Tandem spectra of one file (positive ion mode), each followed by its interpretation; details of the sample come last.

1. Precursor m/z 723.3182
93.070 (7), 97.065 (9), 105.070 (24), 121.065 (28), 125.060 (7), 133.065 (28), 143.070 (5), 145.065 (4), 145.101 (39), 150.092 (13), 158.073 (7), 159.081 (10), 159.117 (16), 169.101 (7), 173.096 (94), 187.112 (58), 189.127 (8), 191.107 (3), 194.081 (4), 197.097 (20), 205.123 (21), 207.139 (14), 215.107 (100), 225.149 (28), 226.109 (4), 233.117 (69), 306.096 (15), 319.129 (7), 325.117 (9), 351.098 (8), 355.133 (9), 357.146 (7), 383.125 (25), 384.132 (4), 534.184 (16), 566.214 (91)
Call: By mass alone: 169.101 C13H13+, 159.117 C12H15+, 150.092 C9H12NO+, 145.101 C11H13+, 125.060 C7H9O2+, 121.065 C8H9O+, 105.070 C8H9+, 97.065 C6H9O+, 93.070 C7H9+. Retention time: 214 s.

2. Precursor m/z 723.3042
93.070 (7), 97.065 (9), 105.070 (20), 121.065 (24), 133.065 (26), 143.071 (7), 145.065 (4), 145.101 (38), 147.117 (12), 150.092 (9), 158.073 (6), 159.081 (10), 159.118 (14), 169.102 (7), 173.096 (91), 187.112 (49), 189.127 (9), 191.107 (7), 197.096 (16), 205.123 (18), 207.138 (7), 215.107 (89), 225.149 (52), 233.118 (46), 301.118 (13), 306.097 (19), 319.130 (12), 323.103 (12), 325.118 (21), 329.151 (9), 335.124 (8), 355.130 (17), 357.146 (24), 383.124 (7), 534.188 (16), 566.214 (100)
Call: By mass alone: 169.102 C13H13+, 159.118 C12H15+, 150.092 C9H12NO+, 147.117 C11H15+, 145.101 C11H13+, 143.071 C7H11O3+, 121.065 C8H9O+, 105.070 C8H9+, 97.065 C6H9O+, 93.070 C7H9+. Retention time: 215 s.

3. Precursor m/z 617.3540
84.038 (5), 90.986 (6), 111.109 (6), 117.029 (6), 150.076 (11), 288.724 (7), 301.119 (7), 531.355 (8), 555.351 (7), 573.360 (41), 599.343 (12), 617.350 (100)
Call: Best ion formula, uncertain: C29H54NaO12+. (p = 0.77). Retention time: 220 s.
Annotated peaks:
  m/z 617.350 precursor
  m/z 599.343 C29H52NaO11+ (H2O lost)
  m/z 573.360 C28H54NaO10+ (CO2 lost)
  m/z 555.351 C28H52NaO9+ (CH2O3 lost)
  m/z 531.355 C28H51O9+ (CH3NaO3 lost)

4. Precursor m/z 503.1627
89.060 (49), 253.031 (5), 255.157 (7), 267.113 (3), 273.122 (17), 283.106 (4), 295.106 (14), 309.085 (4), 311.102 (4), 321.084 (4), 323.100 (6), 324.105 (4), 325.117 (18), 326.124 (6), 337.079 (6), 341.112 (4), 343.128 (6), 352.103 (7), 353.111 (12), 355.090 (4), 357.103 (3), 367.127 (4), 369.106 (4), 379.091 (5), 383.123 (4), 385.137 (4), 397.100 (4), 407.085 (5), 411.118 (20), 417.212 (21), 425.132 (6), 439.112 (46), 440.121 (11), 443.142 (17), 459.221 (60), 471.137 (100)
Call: Losses from the precursor: CH4O to 471.137, C2H4O2 to 443.142. By mass alone: 89.060 C4H9O2+. Commonly read as 89.060 (polyethylene glycol unit), though other structures fit. Retention time: 220 s.

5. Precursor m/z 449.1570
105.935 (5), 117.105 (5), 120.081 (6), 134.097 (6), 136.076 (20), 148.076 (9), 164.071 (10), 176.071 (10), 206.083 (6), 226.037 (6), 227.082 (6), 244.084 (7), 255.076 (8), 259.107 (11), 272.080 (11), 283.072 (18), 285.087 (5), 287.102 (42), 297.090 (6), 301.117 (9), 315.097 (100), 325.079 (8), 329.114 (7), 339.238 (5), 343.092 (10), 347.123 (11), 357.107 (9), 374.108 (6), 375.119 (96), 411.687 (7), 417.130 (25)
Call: Ranked ion formulas (unconfirmed): C21H25N2O9+, score 0.45; C22H29N2O4S2+, score 0.22. Losses from the precursor: CH4O to 417.130, C6H10O5 to 287.102. By mass alone: 136.076 C8H10NO+, 134.097 C9H12N+, 120.081 C8H10N+. Commonly read as 136.076 (tyrosine immonium), though other structures fit. Retention time: 221 s.

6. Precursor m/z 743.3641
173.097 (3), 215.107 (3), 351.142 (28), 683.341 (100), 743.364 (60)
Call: [M+Na]+ of C38H56O13; a weak lead is Cucurbitacin B 2-O-beta-D-glucoside, CC(=O)OC(C)(C)C=CC(=O)C(C)(O)C1C(O)CC2(C)C3CC=C4C(CC(OC5OC(CO)C(O)C(O)C5O)C(=O)C4(C)C)C3(C)C(=O)CC12C or something close to it. Class: Steroids and steroid derivatives. (p = 0.58). Retention time: 222 s.
Ranked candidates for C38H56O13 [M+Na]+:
  0.58 Cucurbitacin B 2-O-beta-D-glucoside, CC(=O)OC(C)(C)C=CC(=O)C(C)(O)C1C(O)CC2(C)C3CC=C4C(CC(OC5OC(CO)C(O)C(O)C5O)C(=O)C4(C)C)C3(C)C(=O)CC12C
  0.42 other
Annotated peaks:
  m/z 743.364 precursor
  m/z 683.341 C36H52NaO11+ (C2H4O2 lost)
  m/z 351.142 C16H24NaO7+

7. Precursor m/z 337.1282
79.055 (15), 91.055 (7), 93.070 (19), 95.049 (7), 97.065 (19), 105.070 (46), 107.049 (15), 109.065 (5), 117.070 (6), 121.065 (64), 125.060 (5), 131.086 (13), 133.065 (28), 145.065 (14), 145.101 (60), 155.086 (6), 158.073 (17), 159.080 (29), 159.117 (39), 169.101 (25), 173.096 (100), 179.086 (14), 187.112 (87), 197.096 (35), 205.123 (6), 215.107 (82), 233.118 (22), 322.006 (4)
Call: Ion C17H21O7+, likely [M+H]+ of C17H20O7; structure open. (p = 0.81). Retention time: 224 s.
Annotated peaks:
  m/z 233.118 C14H17O3+
  m/z 215.107 C14H15O2+
  m/z 205.123 C13H17O2+
  m/z 197.096 C14H13O+
  m/z 187.112 C13H15O+
  m/z 179.086 C14H11+
  m/z 173.096 C12H13O+
  m/z 169.101 C13H13+
  m/z 159.117 C12H15+
  m/z 159.080 C11H11O+
  m/z 158.073 C11H10O+•
  m/z 155.086 C12H11+
  m/z 145.101 C11H13+
  m/z 145.065 C10H9O+
  m/z 133.065 C9H9O+
  m/z 131.086 C10H11+
  m/z 125.060 C7H9O2+
  m/z 121.065 C8H9O+
  m/z 117.070 C9H9+
  m/z 109.065 C7H9O+
  m/z 107.049 C7H7O+
  m/z 105.070 C8H9+
  m/z 97.065 C6H9O+
  m/z 95.049 C6H7O+
  m/z 93.070 C7H9+
  m/z 91.055 C7H7+
  m/z 79.055 C6H7+

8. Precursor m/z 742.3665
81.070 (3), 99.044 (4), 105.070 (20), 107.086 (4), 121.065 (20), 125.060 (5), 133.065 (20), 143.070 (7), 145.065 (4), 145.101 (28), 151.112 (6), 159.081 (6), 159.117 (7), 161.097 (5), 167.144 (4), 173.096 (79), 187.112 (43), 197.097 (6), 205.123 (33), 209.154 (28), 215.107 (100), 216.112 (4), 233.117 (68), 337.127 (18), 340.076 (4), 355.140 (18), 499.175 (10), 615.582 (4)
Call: Ion C36H56NO15+, likely [M+NH4]+ of C36H52O15; structure open. (p = 0.76). Retention time: 228 s.
Annotated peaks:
  m/z 355.140 C17H23O8+
  m/z 337.127 C17H21O7+
  m/z 233.117 C14H17O3+
  m/z 215.107 C14H15O2+
  m/z 209.154 C13H21O2+
  m/z 205.123 C13H17O2+
  m/z 197.097 C14H13O+
  m/z 187.112 C13H15O+
  m/z 173.096 C12H13O+
  m/z 161.097 C11H13O+
  m/z 159.117 C12H15+
  m/z 159.081 C11H11O+
  m/z 151.112 C10H15O+
  m/z 145.101 C11H13+
  m/z 143.070 C7H11O3+
  m/z 133.065 C9H9O+
  m/z 125.060 C7H9O2+
  m/z 121.065 C8H9O+
  m/z 105.070 C8H9+

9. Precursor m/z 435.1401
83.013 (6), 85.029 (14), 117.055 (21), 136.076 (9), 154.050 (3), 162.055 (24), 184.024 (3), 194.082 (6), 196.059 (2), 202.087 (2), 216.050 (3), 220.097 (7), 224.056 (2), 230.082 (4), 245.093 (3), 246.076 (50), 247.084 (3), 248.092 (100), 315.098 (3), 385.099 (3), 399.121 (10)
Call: Ranked ion formulas (unconfirmed): C20H23N2O9+, score 0.67. Top candidate: [M+H]+ of C20H22N2O9. Assuming C20H23N2O9+: fragments: 399.121 C20H19N2O7+, 248.092 C13H14NO4+, 246.076 C13H12NO4+, 220.097 C12H14NO3+, 194.082 C10H12NO3+, 162.055 C9H8NO2+, 136.076 C8H10NO+, 117.055 C5H9O3+, 85.029 C4H5O2+, 83.013 C4H3O2+. Retention time: 228 s.

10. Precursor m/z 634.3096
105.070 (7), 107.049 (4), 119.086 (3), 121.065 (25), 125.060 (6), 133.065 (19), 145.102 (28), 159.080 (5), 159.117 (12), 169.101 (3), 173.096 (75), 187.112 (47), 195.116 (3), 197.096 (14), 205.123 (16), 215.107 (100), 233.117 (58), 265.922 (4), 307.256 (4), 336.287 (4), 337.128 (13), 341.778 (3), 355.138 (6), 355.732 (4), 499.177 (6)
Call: By mass alone: 159.117 C12H15+, 145.102 C11H13+, 125.060 C7H9O2+, 121.065 C8H9O+, 105.070 C8H9+. Retention time: 229 s.

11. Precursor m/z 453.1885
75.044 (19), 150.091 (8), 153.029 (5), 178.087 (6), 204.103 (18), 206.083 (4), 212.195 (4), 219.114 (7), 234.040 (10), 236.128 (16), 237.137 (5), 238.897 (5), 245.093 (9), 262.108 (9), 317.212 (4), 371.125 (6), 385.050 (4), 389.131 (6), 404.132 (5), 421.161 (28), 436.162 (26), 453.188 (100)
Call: Losses from the precursor: NH3 to 436.162, CH4O to 421.161. By mass alone: 153.029 C6H5N2O3+, 75.044 C3H7O2+. Retention time: 229 s.

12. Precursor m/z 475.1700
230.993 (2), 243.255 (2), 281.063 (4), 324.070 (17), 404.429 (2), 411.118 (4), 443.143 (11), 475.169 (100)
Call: Ranked ion formulas (unconfirmed): C21H28N2NaO9+, score 0.32. Losses from the precursor: CH4O to 443.143. Retention time: 230 s.

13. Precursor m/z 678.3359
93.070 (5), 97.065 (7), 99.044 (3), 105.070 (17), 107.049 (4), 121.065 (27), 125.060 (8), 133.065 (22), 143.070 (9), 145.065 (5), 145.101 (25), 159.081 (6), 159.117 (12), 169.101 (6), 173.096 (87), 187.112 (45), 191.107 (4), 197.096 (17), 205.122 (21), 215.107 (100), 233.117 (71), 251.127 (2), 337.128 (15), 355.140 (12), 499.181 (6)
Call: Ranked ion formulas (unconfirmed): C31H52NO15+, score 0.40. By mass alone: 169.101 C13H13+, 159.117 C12H15+, 145.101 C11H13+, 125.060 C7H9O2+, 121.065 C8H9O+, 105.070 C8H9+, 97.065 C6H9O+, 93.070 C7H9+. Retention time: 231 s.

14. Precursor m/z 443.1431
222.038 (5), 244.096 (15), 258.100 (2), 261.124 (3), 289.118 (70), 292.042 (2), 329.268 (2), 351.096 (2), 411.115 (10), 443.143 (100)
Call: Ranked ion formulas (unconfirmed): C20H24N2NaO8+, score 0.45. Retention time: 232 s.

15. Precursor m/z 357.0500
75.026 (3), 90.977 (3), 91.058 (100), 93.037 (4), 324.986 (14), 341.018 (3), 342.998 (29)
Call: Ranked ion formulas (unconfirmed): C12H13N4O7S+, score 0.12. Retention time: 237 s.

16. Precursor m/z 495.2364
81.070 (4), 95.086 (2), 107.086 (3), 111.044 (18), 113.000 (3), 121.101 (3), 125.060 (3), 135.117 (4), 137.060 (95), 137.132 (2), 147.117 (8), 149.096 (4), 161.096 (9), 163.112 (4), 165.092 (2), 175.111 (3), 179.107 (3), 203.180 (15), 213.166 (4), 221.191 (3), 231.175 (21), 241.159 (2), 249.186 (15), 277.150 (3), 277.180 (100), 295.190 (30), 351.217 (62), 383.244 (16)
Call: Ranked ion formulas (unconfirmed): C22H40O10P+, score 0.31; C27H36NaO7+, score 0.09. By mass alone: 147.117 C11H15+, 111.044 C6H7O2+. Retention time: 240 s.

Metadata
Source: Cucumis melo (melon)
Acquired on: Q Exactive
Treatment: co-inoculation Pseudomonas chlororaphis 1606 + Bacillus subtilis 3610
Time: 5 days
Material: leaves
Dataset: bacterized leaves
